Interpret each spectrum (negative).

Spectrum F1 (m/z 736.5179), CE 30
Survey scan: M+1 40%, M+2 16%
77.0869  6,
184.1246  6,
202.9491  9,
220.8208  5,
270.1981  7,
406.2833  6,
480.2770  119 C26H42NO5S-,
543.4250  7 C31H59O7-,
736.5175  999 C42H74NO7S- precursor
Result: Best ion formula, uncertain: C42H74NO7S-. Estimated probability 0.56. Eluted at 212 s.
Ranked candidates for C42H75NO7S [M-H]-: CCCCCCCCCCCCCCCC(=O)OC1CCC2(C)C(CCC3C2CC(O)C2(C)C(C(C)CCC(=O)NCCS(=O)(=O)O)CCC32)C1: 0.16 | not listed: 0.84

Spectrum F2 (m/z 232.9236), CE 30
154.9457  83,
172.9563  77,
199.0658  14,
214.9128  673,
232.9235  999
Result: Reads as inorganic or metal-containing ion. Estimated probability 0.80. Eluted at 188 s.

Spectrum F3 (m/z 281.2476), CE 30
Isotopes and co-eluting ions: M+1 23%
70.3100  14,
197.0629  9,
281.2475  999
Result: The ion is C18H33O2-. This scan alone may not settle the call. Eluted at 192 s.

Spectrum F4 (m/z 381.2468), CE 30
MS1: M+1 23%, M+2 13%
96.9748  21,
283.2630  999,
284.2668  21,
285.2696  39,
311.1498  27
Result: Best ion formula, uncertain: C22H35O5-. The selected precursor is its M+2 isotope peak. Eluted at 191 s.

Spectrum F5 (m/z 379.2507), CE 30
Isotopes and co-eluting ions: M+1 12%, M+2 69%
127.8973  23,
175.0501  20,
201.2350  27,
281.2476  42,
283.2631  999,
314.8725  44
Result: Candidate ion formulas, none certain: C19H39O5S- 0.14. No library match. Eluted at 195 s.

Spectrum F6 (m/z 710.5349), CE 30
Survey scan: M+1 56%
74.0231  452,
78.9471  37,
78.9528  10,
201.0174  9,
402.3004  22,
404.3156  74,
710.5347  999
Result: Best ion formula, uncertain: C44H72NO6-. Eluted at 202 s.

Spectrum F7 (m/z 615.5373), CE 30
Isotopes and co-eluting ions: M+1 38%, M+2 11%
283.2631  999 C18H35O2-
Result: Best ion formula, uncertain: C40H71O4-. This scan alone may not settle the call. Estimated probability 0.80. Eluted at 193 s.

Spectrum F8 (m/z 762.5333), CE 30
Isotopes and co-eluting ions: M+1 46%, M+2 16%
84.7247  36,
480.2774  105 C26H42NO5S-,
762.5326  999 C44H76NO7S- precursor
Result: Ion C44H76NO7S-, likely [M-H]- of C44H77NO7S; structure open. This scan alone may not settle the call. Estimated probability 0.75. Eluted at 211 s.
Ranked candidates for C44H77NO7S [M-H]-: CCCCCCCCC=CCCCCCCCC(=O)OC1CCC2(C)C(CCC3C2CC(O)C2(C)C(C(C)CCC(=O)NCCS(=O)(=O)O)CCC32)C1: 0.34 | not listed: 0.66

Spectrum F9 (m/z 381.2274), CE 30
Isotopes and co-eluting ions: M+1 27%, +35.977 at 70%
217.0017  51,
283.2648  36,
311.1493  404 C16H23O6-,
311.1914  10,
381.2272  999 C21H33O6- precursor
Result: Best ion formula, uncertain: C21H33O6-. This ion alone may not settle the call. Estimated probability 0.64. Eluted at 188 s.

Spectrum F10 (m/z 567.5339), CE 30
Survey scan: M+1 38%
283.2631  999 C18H35O2-
Result: The ion is C36H71O4-. This scan alone may not settle the call. Estimated probability 0.96. Eluted at 191 s.

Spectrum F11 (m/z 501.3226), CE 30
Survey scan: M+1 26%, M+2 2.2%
86.8924  33,
117.0356  28,
126.8932  31,
169.1449  31,
176.9273  48,
177.0569  43,
194.9388  71,
198.0475  138,
207.0049  32,
281.2477  999 C18H33O2-,
354.8661  31,
358.8907  45
Result: Best ion formula, uncertain: C30H45O6-. This scan alone may not settle the call. Estimated probability 0.82. Eluted at 190 s.

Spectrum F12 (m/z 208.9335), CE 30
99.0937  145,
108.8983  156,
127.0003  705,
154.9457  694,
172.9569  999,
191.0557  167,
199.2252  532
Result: Best ion formula, uncertain: C7H4Cl3O-. This scan alone may not settle the call. Eluted at 208 s.

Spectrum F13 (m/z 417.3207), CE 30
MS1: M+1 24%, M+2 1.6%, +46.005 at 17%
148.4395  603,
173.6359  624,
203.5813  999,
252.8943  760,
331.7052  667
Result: The ion is C23H45O6-. This scan alone may not settle the call. Some main peaks are unassigned, so the spectrum may be mixed. Eluted at 198 s.

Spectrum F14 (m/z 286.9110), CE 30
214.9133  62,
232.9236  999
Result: Reads as metal adduct ion. Estimated probability 0.62. Eluted at 189 s.

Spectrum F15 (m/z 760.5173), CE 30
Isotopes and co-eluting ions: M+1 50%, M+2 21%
190.1230  10 C12H16NO-,
190.1428  6,
480.2770  145 C26H42NO5S-,
760.5173  999 C44H74NO7S- precursor
Result: Ion C44H74NO7S-, likely [M-H]- of C44H75NO7S; structure open. This scan alone may not settle the call. Estimated probability 0.73. Eluted at 199 s.
Ranked candidates for C44H75NO7S [M-H]-: CCCCCC=CCC=CCCCCCCCC(=O)OC1CCC2(C)C(CCC3C2CC(O)C2(C)C(C(C)CCC(=O)NCCS(=O)(=O)O)CCC32)C1: 0.31 | not listed: 0.69

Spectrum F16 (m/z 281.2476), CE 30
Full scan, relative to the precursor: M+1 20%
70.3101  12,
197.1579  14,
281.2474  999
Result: Best ion formula, uncertain: C18H33O2-. This scan alone may not settle the call. Eluted at 189 s.

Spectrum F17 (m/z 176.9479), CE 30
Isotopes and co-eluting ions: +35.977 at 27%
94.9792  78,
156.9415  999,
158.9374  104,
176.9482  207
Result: Precursor loses H2O to 158.9374, HF to 156.9415. Formula: undetermined. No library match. Eluted at 209 s.

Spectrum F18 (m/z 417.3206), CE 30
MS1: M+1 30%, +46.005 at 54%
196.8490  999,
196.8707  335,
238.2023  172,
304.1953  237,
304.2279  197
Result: The ion is C23H45O6-. This scan alone may not settle the call. Some main peaks are unassigned, so the spectrum may be mixed. Eluted at 193 s.

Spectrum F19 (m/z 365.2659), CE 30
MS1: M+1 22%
283.2632  999 C18H35O2-,
365.2658  230 C20H38NaO4- precursor
Result: Best ion formula, uncertain: C20H38NaO4-. This ion alone may not settle the call. Estimated probability 0.83. Eluted at 193 s.

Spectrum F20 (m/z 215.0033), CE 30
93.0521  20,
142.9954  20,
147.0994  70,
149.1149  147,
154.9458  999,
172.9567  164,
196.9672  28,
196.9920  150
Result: Candidate ion formulas, none certain: C10H9Cl2O- 0.57; C9H9ClO2P- 0.09. Top candidate: [M-H]- of C10H10Cl2O. If C10H9Cl2O-: fragment formulas: 196.9920 C10H7Cl2-, 172.9567 C7H3Cl2O-. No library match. The spectrum may be mixed. Eluted at 208 s.

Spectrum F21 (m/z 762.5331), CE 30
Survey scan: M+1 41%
93.9903  5,
108.0993  5,
480.2779  150 C26H42NO5S-,
480.3506  9 C28H50NO3S-,
552.9028  6,
762.5332  999 C44H76NO7S- precursor
Result: Ion C44H76NO7S-, likely [M-H]- of C44H77NO7S; structure open. This scan alone may not settle the call. Estimated probability 0.75. Eluted at 208 s.
Ranked candidates for C44H77NO7S [M-H]-: CCCCCCCCC=CCCCCCCCC(=O)OC1CCC2(C)C(CCC3C2CC(O)C2(C)C(C(C)CCC(=O)NCCS(=O)(=O)O)CCC32)C1: 0.34 | not listed: 0.66

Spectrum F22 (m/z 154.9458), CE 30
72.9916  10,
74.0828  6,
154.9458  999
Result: Reads as inorganic or metal-containing ion. This scan alone may not settle the call. Estimated probability 0.78. Eluted at 197 s.

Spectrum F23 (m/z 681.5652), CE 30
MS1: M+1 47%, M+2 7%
283.2631  999 C18H35O2-
Result: Best ion formula, uncertain: C41H77O7-. Eluted at 192 s.

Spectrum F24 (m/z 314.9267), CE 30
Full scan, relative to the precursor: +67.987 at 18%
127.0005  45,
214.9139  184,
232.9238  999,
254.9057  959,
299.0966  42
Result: Reads as inorganic or metal-containing ion. Estimated probability 0.80. Eluted at 211 s.

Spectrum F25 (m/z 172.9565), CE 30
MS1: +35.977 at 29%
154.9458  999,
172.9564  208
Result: Best ion formula, uncertain: C7H3Cl2O-. Possibly formed in the source. Estimated probability 0.83. Eluted at 211 s.

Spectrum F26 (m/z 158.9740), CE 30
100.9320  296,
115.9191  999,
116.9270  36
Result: Reads as inorganic or metal-containing ion. Estimated probability 0.80. Eluted at 204 s.

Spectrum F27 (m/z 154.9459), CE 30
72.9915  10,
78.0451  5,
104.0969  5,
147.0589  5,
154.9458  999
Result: Reads as inorganic or metal-containing ion. This scan alone may not settle the call. Estimated probability 0.78. Eluted at 207 s.

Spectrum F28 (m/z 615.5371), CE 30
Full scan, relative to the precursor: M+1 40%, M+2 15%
283.2632  999 C18H35O2-
Result: Best ion formula, uncertain: C40H71O4-. This scan alone may not settle the call. Estimated probability 0.80. Eluted at 191 s.

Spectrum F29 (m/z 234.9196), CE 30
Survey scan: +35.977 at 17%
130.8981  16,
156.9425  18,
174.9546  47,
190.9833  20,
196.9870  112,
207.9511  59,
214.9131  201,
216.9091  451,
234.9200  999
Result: Reads as inorganic or metal-containing ion. This scan alone may not settle the call. Estimated probability 0.78. Eluted at 206 s.

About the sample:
Acquired on: Thermo Q Exactive Plus Orbitrap
Study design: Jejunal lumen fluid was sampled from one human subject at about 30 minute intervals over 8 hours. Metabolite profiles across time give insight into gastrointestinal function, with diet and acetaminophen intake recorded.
Sample: run type: pooled QC; method: CSH, negative mode; material: Jejunum
Title: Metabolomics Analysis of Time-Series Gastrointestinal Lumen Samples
